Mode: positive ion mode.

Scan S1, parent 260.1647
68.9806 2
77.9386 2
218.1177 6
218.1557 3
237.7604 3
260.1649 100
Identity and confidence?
Best ion formula, uncertain: C16H22NO2+. Eluted at 282 s.

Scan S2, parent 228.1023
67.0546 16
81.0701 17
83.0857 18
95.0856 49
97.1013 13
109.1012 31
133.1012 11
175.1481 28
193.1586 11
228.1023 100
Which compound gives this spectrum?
Ion C14H14NO2+, likely [M+H]+ of C14H13NO2; structure open. Eluted at 288 s.

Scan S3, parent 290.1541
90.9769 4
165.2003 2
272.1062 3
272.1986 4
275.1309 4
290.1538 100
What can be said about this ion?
Best ion formula, uncertain: C20H20NO+. Another ion of the same compound would help confirm this. Eluted at 233 s.

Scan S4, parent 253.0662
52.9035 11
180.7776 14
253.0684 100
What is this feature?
Ion formula C14H14NaOS+; adduct and structure open. Another ion of the same compound would help confirm this. Eluted at 271 s.

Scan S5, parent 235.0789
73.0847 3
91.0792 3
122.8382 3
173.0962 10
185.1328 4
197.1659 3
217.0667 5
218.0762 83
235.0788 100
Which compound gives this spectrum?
Best ion formula, uncertain: C13H15O2S+. Another ion of the same compound would help confirm this. Confidence 0.87. Eluted at 255 s.
Peak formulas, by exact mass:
  173.0962 C12H13O+
  218.0762 C13H14OS+•
  235.0788 C13H15O2S+ precursor

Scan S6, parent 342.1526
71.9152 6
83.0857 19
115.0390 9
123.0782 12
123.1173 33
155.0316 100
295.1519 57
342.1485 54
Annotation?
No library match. Candidate ion formulas, none certain: C14H25NNaO7+ 0.55. The first would be C14H25NO7 as [M+Na]+. Assuming C14H25NNaO7+: peaks explained: 155.0316 C5H8NaO4+, 123.1173 C9H15+, 123.0782 C6H12NaO+, 115.0390 C5H7O3+, 83.0857 C6H11+. Eluted at 258 s.

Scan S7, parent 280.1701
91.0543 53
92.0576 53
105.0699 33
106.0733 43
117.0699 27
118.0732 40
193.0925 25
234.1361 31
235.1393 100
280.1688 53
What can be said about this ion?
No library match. No formula scored well. By mass alone: 117.0699 C9H9+, 105.0699 C8H9+, 91.0543 C7H7+. Often a marker: 91.0543 (benzyl or tropylium); isomers are possible. Eluted at 266 s.

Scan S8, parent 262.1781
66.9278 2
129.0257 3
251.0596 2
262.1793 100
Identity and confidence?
Ion formula C14H25NNaO2+; adduct and structure open. Another ion of the same compound would help confirm this. Eluted at 294 s.

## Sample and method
Source given for the study: environmental samples
Mass spectrometer: Q Exactive
This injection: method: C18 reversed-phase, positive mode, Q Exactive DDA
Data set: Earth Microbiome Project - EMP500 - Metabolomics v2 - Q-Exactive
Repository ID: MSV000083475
